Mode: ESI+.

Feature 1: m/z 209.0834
95.0503 6 C6H7O+
103.0530 7 C8H7+
105.0384 5
107.0507 5
119.0538 6
121.0658 21 C8H9O+ loss of C3H4O3
122.0698 9
125.0581 5 C7H9O2+ loss of C4H4O2
125.9843 6
131.0474 11 C9H7O+ loss of C2H6O3
133.1032 6
135.0431 8 C8H7O2+ loss of C3H6O2
138.0703 5
141.0791 6
145.0308 27
146.0309 6
148.0516 7
149.0603 29 C9H9O2+ loss of C2H4O2
149.1008 5
150.0345 6
150.0648 5
151.0370 7 C8H7O3+ loss of C3H6O
159.0430 6 C10H7O2+ loss of CH6O2
161.0998 6
163.0776 7
165.0553 6 C9H9O3+ loss of C2H4O
175.1040 6
177.0556 96 C10H9O3+ loss of CH4O
178.0611 22
181.0520 7
181.0873 14
191.0716 21
192.0744 12
194.0587 7
199.0626 5
209.0814 100 precursor
-> Best ion formula, uncertain: C11H13O4+. Confidence 0.68. Retention 179 s.
Possible structures for C11H12O4 [M+H]+ (probability): Sinapaldehyde, COc1cc(C=CC=O)cc(OC)c1O: 0.10; COC(=O)C1=COC2OCC3=CCC1C32: 0.04; COC(=O)C1=CC2OC1(C)C1(CC1)C2=O: 0.04; none of these: 0.82

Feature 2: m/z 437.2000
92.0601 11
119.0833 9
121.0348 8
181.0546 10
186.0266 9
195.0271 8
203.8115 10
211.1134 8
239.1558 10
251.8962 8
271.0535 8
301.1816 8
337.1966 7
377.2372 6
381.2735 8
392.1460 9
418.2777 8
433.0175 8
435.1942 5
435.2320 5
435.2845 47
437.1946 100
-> Best ion formula, uncertain: C22H27FN4NaO3+. Another ion of the same compound would help confirm this. Retention 307 s.

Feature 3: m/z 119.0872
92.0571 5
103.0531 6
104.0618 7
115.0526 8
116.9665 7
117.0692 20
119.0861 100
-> Best ion formula, uncertain: C9H11+. Retention 309 s.

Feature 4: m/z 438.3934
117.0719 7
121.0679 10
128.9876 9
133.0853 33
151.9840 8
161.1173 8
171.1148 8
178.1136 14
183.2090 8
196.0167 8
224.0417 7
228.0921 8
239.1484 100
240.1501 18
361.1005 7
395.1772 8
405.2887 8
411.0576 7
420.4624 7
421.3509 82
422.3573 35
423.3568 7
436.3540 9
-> Best ion formula, uncertain: C27H52NO3+. Another ion of the same compound would help confirm this. Retention 414 s.

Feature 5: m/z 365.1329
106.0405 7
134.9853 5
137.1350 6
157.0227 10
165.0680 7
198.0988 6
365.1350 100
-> Ion C20H22NaO5+, likely [M+Na]+ of C20H22O5; structure open. Another ion of the same compound would help confirm this. Confidence 0.70. Retention 424 s.

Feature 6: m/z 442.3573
97.0826 3
98.1098 4
102.0549 3
103.0543 3
105.0050 3
109.1004 4 C8H13+
115.9753 3
124.1100 3
131.0665 3
136.1194 3
140.1054 3
143.0981 3
170.1175 3
188.1278 100 C9H18NO3+
188.1776 3
189.1318 10
190.1301 7
206.1372 21 C9H20NO4+
210.0573 3
213.1838 3
219.2114 3
226.1655 3
253.1882 3
282.2363 3
297.1780 3
312.2534 3
312.2875 4 C19H38NO2+
330.2144 3
347.3176 3
379.1644 3
398.2243 4
406.3590 3
423.3945 3
440.2040 3
440.3041 3
442.3510 41 precursor
-> Ion C25H48NO5+, likely [M+H]+ of C25H47NO5; structure open. Confidence 0.90. Retention 431 s.

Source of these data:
Sample origin: Homo sapiens
Mass spectrometer: maXis
Preparation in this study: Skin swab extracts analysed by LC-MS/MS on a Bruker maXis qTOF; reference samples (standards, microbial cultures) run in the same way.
Sample: material: skin swab
Data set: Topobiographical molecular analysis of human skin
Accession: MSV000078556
